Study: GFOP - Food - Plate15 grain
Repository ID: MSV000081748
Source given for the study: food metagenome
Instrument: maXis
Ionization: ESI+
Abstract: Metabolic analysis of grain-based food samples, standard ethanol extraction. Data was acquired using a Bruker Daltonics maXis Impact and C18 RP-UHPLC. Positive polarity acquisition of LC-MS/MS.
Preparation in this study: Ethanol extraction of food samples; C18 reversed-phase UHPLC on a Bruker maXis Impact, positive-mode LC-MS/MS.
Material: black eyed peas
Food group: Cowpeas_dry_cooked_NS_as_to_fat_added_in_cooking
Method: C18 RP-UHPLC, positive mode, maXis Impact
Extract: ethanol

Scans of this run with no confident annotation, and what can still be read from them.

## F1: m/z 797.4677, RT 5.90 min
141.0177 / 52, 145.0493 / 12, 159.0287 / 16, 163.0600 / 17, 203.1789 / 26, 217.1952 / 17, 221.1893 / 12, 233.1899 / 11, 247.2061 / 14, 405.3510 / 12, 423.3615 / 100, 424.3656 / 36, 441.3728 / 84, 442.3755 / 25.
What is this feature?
Tentatively Soyasaponin III, CC1(C)CC(O)C2(C)CCC3(C)C(=CCC4C5(C)CCC(OC6OC(C(=O)O)C(O)C(O)C6OC6OC(CO)C(O)C(O)C6O)C(C)(CO)C5CCC43C)C2C1 or a related isomer (C42H68O14, [M+H]+). Estimated probability 0.69.
Assigned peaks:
441.3728: C30H49O2+
423.3615: C30H47O+
405.3510: C30H45+
247.2061: C17H27O+
233.1899: C16H25O+
221.1893: C15H25O+
217.1952: C16H25+
203.1789: C15H23+
163.0600: C6H11O5+
159.0287: C6H7O5+
145.0493: C6H9O4+
141.0177: C6H5O4+
Chance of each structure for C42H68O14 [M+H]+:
Soyasaponin III, CC1(C)CC(O)C2(C)CCC3(C)C(=CCC4C5(C)CCC(OC6OC(C(=O)O)C(O)C(O)C6OC6OC(CO)C(O)C(O)C6O)C(C)(CO)C5CCC43C)C2C1 (0.69)
CC1(C)CC2C3=CCC4C5(C)CCC(OC6OC(C(=O)O)C(O)C(O)C6OC6OC(CO)C(O)C(O)C6O)C(C)(CO)C5CCC4(C)C3(C)CCC2(C)CC1O (0.07)
not listed (0.24)

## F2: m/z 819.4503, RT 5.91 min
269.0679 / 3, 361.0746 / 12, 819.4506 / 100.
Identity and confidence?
Tentatively Soyasaponin III, CC1(C)CC(O)C2(C)CCC3(C)C(=CCC4C5(C)CCC(OC6OC(C(=O)O)C(O)C(O)C6OC6OC(CO)C(O)C(O)C6O)C(C)(CO)C5CCC43C)C2C1 or a related isomer (C42H68O14, [M+Na]+). A better scan would help confirm this. Estimated probability 0.53.
Chance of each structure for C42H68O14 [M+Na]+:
Soyasaponin III, CC1(C)CC(O)C2(C)CCC3(C)C(=CCC4C5(C)CCC(OC6OC(C(=O)O)C(O)C(O)C6OC6OC(CO)C(O)C(O)C6O)C(C)(CO)C5CCC43C)C2C1 (0.53)
CC1(C)CC2C3=CCC4C5(C)CCC(OC6OC(C(=O)O)C(O)C(O)C6OC6OC(CO)C(O)C(O)C6O)C(C)(CO)C5CCC4(C)C3(C)CCC2(C)CC1O (0.06)
CC1(C)CCC2(CO)C(O)CC3(C)C(=CCC4C5(C)CCC(OC6OC(C(=O)O)C(O)C(O)C6OC6OC(CO)C(O)C(O)C6O)C(C)(C)C5CCC43C)C2C1 (0.06)
not listed (0.35)

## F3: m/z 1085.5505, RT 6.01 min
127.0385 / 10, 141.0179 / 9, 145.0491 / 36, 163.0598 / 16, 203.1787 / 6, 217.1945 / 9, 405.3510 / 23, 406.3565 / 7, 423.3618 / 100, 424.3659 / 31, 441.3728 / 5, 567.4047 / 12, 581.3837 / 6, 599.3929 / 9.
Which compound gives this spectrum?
[M+H]+ of C54H84O22; probably CC1=C(O)C(=O)CC(OC2CC(C)(C)CC3C4=CCC5C6(C)CCC(OC7OC(C(=O)O)C(O)C(O)C7OC7OC(CO)C(O)C(O)C7OC7OC(CO)C(O)C(O)C7O)C(C)(CO)C6CCC5(C)C4(C)CCC23C)O1 or a near isomer. Likely class: Prenol lipids. Estimated probability 0.70.
Assigned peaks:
599.3929: C36H55O7+
441.3728: C30H49O2+
423.3618: C30H47O+
405.3510: C30H45+
217.1945: C16H25+
203.1787: C15H23+
163.0598: C6H11O5+
145.0491: C6H9O4+
141.0179: C6H5O4+
127.0385: C6H7O3+
Chance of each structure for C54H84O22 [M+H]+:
CC1=C(O)C(=O)CC(OC2CC(C)(C)CC3C4=CCC5C6(C)CCC(OC7OC(C(=O)O)C(O)C(O)C7OC7OC(CO)C(O)C(O)C7OC7OC(CO)C(O)C(O)C7O)C(C)(CO)C6CCC5(C)C4(C)CCC23C)O1 (0.70)
CC1=C(O)C(=O)CC(OC23CCC(C)(C)CC2C2=CCC4C5(C)CCC(OC6OC(C(=O)O)C(O)C(O)C6OC6OC(CO)C(O)C(O)C6OC6OC(CO)C(O)C(O)C6O)C(C)(CO)C5CCC4(C)C2(C)CC3C)O1 (0.07)
not listed (0.23)

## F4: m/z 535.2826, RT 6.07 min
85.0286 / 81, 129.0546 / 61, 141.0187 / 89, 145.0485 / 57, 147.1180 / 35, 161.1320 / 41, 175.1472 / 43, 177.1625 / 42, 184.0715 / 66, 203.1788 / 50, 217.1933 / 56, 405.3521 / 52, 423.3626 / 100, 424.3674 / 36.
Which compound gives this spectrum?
By mass alone: 161.1320 C12H17+, 141.0187 C6H5O4+, 129.0546 C6H9O3+, 85.0286 C4H5O2+.

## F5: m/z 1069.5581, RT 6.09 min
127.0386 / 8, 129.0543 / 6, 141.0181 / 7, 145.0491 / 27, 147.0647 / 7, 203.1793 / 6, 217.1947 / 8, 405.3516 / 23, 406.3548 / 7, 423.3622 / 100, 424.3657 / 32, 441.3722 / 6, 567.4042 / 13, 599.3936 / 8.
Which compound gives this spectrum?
[M+H]+ of C54H84O21; probably Soyasaponin bg, CC1=C(O)C(=O)CC(OC2CC(C)(C)CC3C4=CCC5C6(C)CCC(OC7OC(C(=O)O)C(O)C(O)C7OC7OC(CO)C(O)C(O)C7OC7OC(C)C(O)C(O)C7O)C(C)(CO)C6CCC5(C)C4(C)CCC23C)O1 or a near isomer. Estimated probability 0.72.
Assigned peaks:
599.3936: C36H55O7+
441.3722: C30H49O2+
423.3622: C30H47O+
405.3516: C30H45+
217.1947: C16H25+
203.1793: C15H23+
147.0647: C6H11O4+
145.0491: C6H9O4+
141.0181: C6H5O4+
129.0543: C6H9O3+
127.0386: C6H7O3+
Chance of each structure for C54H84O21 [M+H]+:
Soyasaponin bg, CC1=C(O)C(=O)CC(OC2CC(C)(C)CC3C4=CCC5C6(C)CCC(OC7OC(C(=O)O)C(O)C(O)C7OC7OC(CO)C(O)C(O)C7OC7OC(C)C(O)C(O)C7O)C(C)(CO)C6CCC5(C)C4(C)CCC23C)O1 (0.72)
not listed (0.28)

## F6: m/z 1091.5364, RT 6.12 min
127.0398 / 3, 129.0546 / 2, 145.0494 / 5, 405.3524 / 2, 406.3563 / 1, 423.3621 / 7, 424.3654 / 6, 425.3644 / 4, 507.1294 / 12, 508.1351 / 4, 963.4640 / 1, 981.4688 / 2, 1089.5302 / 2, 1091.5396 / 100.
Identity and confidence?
Tentatively Soyasaponin bg, CC1=C(O)C(=O)CC(OC2CC(C)(C)CC3C4=CCC5C6(C)CCC(OC7OC(C(=O)O)C(O)C(O)C7OC7OC(CO)C(O)C(O)C7OC7OC(C)C(O)C(O)C7O)C(C)(CO)C6CCC5(C)C4(C)CCC23C)O1 or a related isomer (C54H84O21, [M+Na]+). Estimated probability 0.70.
Assigned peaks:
1091.5396: C54H84NaO21+ precursor
424.3654: C28H49NaO+•
423.3621: C30H47O+
405.3524: C30H45+
145.0494: C6H9O4+
129.0546: C6H9O3+
127.0398: C6H7O3+
Chance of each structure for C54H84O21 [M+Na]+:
Soyasaponin bg, CC1=C(O)C(=O)CC(OC2CC(C)(C)CC3C4=CCC5C6(C)CCC(OC7OC(C(=O)O)C(O)C(O)C7OC7OC(CO)C(O)C(O)C7OC7OC(C)C(O)C(O)C7O)C(C)(CO)C6CCC5(C)C4(C)CCC23C)O1 (0.70)
not listed (0.30)

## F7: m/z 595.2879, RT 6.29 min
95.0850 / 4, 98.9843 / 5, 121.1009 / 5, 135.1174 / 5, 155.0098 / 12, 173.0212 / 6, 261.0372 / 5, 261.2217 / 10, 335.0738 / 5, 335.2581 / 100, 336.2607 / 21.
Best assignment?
Likely the lipid LPI 18:3 (C27H47O12P, [M+H]+). Estimated probability 0.78.
Assigned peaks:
335.2581: C21H35O3+
335.0738: C9H20O11P+
261.2217: C18H29O+
261.0372: C6H14O9P+
173.0212: C3H10O6P+
155.0098: C3H8O5P+
135.1174: C10H15+
121.1009: C9H13+
98.9843: H4O4P+
95.0850: C7H11+

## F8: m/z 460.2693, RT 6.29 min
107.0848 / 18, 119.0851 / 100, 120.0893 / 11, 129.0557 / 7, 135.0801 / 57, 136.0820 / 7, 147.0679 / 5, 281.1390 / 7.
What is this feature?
By mass alone: 135.0801 C9H11O+, 119.0851 C9H11+, 107.0848 C8H11+. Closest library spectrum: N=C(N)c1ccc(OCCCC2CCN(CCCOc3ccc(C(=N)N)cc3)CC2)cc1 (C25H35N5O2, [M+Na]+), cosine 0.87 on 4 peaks; too weak to name it.

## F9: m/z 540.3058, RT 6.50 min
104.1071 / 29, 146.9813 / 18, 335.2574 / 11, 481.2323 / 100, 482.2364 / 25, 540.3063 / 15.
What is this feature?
C26H48NNaO7P+; most likely C26H48NO7P as [M+Na]+. No structure assigned. Estimated probability 0.97.
Assigned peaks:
540.3063: C26H48NNaO7P+ precursor
481.2323: C23H39NaO7P+ (C3H9N lost)
335.2574: C21H35O3+
146.9813: C2H5NaO4P+
104.1071: C5H14NO+

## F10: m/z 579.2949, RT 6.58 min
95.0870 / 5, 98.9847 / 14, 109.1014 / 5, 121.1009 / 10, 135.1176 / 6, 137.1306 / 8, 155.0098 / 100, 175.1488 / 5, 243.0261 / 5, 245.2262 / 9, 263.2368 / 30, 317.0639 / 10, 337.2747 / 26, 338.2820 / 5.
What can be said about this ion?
Ion formula probably C27H48O11P+. Estimated probability 0.80.
Assigned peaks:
337.2747: C21H37O3+
263.2368: C18H31O+
245.2262: C18H29+
243.0261: C6H12O8P+
175.1488: C13H19+
155.0098: C3H8O5P+
135.1176: C10H15+
121.1009: C9H13+
109.1014: C8H13+
98.9847: H4O4P+

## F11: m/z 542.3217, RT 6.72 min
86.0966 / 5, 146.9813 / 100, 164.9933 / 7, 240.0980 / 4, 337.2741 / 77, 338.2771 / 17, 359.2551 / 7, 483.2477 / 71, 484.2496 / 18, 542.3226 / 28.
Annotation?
C26H50NNaO7P+; most likely C26H50NO7P as [M+Na]+. No structure assigned. Estimated probability 1.00.
Assigned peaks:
542.3226: C26H50NNaO7P+ precursor
483.2477: C23H41NaO7P+ (C3H9N lost)
359.2551: C21H36NaO3+
337.2741: C21H37O3+
146.9813: C2H5NaO4P+
86.0966: C5H12N+

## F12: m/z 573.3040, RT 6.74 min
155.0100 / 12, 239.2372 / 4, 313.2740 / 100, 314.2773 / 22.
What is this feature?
Likely the lipid LPI 16:0 (C25H49O12P, [M+H]+). Estimated probability 0.90.
Assigned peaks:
313.2740: C19H37O3+
239.2372: C16H31O+
155.0100: C3H8O5P+

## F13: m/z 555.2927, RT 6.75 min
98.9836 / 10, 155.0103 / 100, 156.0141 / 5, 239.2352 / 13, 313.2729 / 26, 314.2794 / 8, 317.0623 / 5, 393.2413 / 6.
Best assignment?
Likely the lipid LPI 16:0 (C25H49O12P, [M+H-H2O]+). Estimated probability 0.81.
Assigned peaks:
317.0623: C9H18O10P+
313.2729: C19H37O3+
155.0103: C3H8O5P+
98.9836: H4O4P+

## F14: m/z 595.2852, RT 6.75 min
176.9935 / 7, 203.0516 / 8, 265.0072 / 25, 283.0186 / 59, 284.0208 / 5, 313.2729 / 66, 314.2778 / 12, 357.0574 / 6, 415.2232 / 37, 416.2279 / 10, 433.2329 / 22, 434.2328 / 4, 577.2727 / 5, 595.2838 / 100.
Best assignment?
Likely the lipid LPI 16:0 (C25H49O12P, [M+Na]+). Estimated probability 0.83.
Assigned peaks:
595.2838: C25H49NaO12P+ precursor
577.2727: C25H47NaO11P+ (H2O lost)
433.2329: C19H39NaO7P+
415.2232: C19H37NaO6P+
357.0574: C11H18O11P+
313.2729: C19H37O3+
283.0186: C6H13NaO9P+
265.0072: C6H11NaO8P+
203.0516: C6H12NaO6+

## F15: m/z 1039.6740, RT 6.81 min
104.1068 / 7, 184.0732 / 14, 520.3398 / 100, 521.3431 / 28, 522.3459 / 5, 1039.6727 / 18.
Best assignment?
Ion formula probably C52H101N2O14P2+. Much of the strong signal is not assigned to this ion.

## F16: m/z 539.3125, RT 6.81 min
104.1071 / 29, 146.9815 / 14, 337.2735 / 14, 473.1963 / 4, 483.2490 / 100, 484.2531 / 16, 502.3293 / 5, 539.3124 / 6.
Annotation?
Neutral losses: C4H8 to 483.2490. By mass alone: 104.1071 C5H14NO+. Possible markers: 104.1071 (choline).

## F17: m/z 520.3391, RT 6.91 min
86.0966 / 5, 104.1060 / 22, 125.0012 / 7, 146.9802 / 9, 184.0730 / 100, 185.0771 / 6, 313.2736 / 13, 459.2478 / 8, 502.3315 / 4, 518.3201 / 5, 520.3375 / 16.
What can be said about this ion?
A weak lead: LPC 18:2, C26H50NO7P, [M+H]+. Estimated probability 0.54.
Assigned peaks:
520.3375: C26H51NO7P+ precursor
313.2736: C19H37O3+
184.0730: C5H15NO4P+
104.1060: C5H14NO+
86.0966: C5H12N+

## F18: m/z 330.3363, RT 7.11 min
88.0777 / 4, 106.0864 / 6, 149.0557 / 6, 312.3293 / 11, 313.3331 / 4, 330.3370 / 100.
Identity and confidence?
The ion is C20H44NO2+.

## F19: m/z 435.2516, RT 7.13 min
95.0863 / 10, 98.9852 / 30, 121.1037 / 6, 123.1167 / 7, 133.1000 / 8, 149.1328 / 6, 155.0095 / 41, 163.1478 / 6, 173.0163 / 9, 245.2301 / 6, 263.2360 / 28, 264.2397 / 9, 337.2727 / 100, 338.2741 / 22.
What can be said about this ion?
A weak lead: LPA 18:2, C21H39O7P, [M+H]+. A better scan would help confirm this. Estimated probability 0.59.
Assigned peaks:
337.2727: C21H37O3+ (H3PO4 lost)
263.2360: C18H31O+
163.1478: C12H19+
155.0095: C3H8O5P+
149.1328: C11H17+
123.1167: C9H15+
95.0863: C7H11+

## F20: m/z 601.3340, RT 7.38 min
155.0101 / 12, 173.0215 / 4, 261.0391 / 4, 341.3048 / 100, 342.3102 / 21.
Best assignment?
Likely the lipid LPI 18:0 (C27H53O12P, [M+H]+). Estimated probability 0.78.
Assigned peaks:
341.3048: C21H41O3+
261.0391: C13H9O6+
173.0215: C3H10O6P+
155.0101: C3H8O5P+

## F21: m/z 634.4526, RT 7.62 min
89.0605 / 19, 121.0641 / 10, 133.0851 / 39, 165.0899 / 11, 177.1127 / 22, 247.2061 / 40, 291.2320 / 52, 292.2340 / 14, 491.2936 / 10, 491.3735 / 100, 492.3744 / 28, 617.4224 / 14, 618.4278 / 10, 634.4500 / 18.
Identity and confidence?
[M+NH4]+ of C33H60O10, probably Nonoxynol-9, CCCCCCCCCc1ccc(OCCOCCOCCOCCOCCOCCOCCOCCOCCO)cc1. Estimated probability 0.83.
Assigned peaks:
634.4500: C33H64NO10+ precursor
491.3735: C30H51O5+
291.2320: C19H31O2+ (piece *CCOCCOc1ccc(CCCCCCCCC)cc1)
247.2061: C17H27O+ (piece *CCOc1ccc(CCCCCCCCC)cc1)
177.1127: C8H17O4+ (piece *CCOCCOCCOCCO)
165.0899: C10H13O2+
133.0851: C6H13O3+ (piece *CCOCCOCCO)
121.0641: C8H9O+
89.0605: C4H9O2+ (piece *CCOCCO)
Chance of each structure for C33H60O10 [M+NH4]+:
Nonoxynol-9, CCCCCCCCCc1ccc(OCCOCCOCCOCCOCCOCCOCCOCCOCCO)cc1 (0.83)
not listed (0.17)

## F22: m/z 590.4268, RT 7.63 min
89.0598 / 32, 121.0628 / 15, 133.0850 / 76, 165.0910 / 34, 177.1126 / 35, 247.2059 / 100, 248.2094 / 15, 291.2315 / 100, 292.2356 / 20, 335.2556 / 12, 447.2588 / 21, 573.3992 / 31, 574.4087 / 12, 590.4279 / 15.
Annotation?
Tentatively CCCCCCCCCc1ccc(OCCOCCOCCOCCOCCOCCOCCOCCO)cc1 or a related isomer (C31H56O9, [M+NH4]+). Estimated probability 0.52.
Assigned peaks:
590.4279: C31H60NO9+ precursor
573.3992: C31H57O9+ (NH3 lost)
447.2588: C22H39O9+
291.2315: C19H31O2+
247.2059: C17H27O+
165.0910: C10H13O2+
Chance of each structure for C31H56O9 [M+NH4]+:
CCCCCCC(C)(C)c1ccc(OCCOCCOCCOCCOCCOCCOCCOCCO)cc1 (0.19)
CCCCCCCCCc1ccc(OCCOCCOCCOCCOCCOCCOCCOCCO)cc1 (0.19)
not listed (0.62)

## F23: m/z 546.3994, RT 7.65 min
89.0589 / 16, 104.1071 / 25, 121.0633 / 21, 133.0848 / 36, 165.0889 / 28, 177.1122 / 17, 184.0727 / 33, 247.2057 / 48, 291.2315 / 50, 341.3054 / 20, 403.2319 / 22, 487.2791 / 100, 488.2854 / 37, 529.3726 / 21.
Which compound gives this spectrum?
Neutral losses: NH3 to 529.3726. By mass alone: 104.1071 C5H14NO+, 89.0589 C4H9O2+. Possible markers: 104.1071 (choline), 89.0589 (polyethylene glycol unit).

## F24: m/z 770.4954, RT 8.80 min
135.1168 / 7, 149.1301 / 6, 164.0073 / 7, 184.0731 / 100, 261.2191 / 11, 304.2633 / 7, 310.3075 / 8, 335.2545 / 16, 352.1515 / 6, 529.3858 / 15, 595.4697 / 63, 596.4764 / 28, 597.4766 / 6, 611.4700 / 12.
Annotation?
C41H73NO10P+; most likely C41H72NO10P as [M+H]+. No structure assigned. Estimated probability 0.78.
Assigned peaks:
529.3858: C26H58O8P+
352.1515: C14H27NO7P+
304.2633: C20H34NO+
184.0731: C5H15NO4P+
135.1168: C10H15+

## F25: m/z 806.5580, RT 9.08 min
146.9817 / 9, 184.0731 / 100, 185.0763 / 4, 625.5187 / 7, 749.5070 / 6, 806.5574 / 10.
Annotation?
Ion formula probably C44H80NNaO8P+. The selected precursor is its M+2 isotope peak. Estimated probability 0.75.

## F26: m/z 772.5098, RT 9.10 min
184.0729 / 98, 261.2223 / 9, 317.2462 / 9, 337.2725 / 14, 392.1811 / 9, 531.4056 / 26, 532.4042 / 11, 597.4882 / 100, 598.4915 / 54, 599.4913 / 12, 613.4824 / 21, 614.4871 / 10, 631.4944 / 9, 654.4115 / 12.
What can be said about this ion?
Ion formula probably C41H75NO10P+. Estimated probability 0.86.
Assigned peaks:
654.4115: C35H61NO8P+
631.4944: C39H67O6+
613.4824: C39H65O5+
597.4882: C39H65O4+
532.4042: C33H57O3P+•
531.4056: C33H55O5+
337.2725: C21H37O3+
317.2462: C21H33O2+
184.0729: C5H15NO4P+

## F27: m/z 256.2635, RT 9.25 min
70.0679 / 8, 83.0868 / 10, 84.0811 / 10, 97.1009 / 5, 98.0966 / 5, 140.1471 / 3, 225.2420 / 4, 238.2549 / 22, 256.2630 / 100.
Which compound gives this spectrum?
The ion is C16H34NO+. A better scan would help confirm this.

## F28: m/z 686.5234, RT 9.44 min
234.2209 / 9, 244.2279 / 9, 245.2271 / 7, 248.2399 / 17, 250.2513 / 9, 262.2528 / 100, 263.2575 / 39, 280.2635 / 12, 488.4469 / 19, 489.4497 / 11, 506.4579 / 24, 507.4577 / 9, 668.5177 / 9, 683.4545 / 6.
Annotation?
A weak lead: HexCer 32:2;O3, C38H71NO9, [M+H]+. Estimated probability 0.61.
Assigned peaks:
506.4579: C32H60NO3+
489.4497: C29H61O5+
488.4469: C32H58NO2+
280.2635: C18H34NO+
262.2528: C18H32N+
245.2271: C18H29+
234.2209: C16H28N+

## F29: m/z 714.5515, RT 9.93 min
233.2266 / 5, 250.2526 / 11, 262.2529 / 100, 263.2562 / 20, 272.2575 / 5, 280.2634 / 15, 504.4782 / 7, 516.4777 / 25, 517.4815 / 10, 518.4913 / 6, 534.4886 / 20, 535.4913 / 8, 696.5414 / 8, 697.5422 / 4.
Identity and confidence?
A weak lead: HexCer 34:2;O3, C40H75NO9, [M+H]+. Estimated probability 0.53.
Assigned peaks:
696.5414: C40H74NO8+ (H2O lost)
534.4886: C34H64NO3+
518.4913: C34H64NO2+
516.4777: C34H62NO2+
504.4782: C33H62NO2+
280.2634: C18H34NO+
272.2575: C16H34NO2+
262.2529: C18H32N+
250.2526: C17H32N+
233.2266: C17H29+
